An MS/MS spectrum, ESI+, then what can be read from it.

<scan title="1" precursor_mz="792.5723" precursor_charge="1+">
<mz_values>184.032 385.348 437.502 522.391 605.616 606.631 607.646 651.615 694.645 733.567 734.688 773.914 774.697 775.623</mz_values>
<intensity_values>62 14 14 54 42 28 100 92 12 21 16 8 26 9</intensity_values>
<ann>"" "C27H45O+" "" "C27H57NO6P+" "" "" "" "" "" "" "" "" "" ""</ann>
</scan>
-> Best ion formula, uncertain: C42H83NO10P+. Estimated probability 0.66. Elutes at 50.8 min.

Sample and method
Organism: Homo sapiens
Mass spectrometer: LTQ Orbitrap Velos
Preparation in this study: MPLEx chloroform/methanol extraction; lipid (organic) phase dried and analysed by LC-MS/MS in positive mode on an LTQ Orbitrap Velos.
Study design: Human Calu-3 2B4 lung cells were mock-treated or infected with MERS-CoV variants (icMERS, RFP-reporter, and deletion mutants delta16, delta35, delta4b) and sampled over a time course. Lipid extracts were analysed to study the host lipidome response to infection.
Method: lipidomics, positive mode
Material: Calu-3 2B4 cells
Treatment: MERS-CoV delta16 mutant infection
Time: 18 hours
Dataset: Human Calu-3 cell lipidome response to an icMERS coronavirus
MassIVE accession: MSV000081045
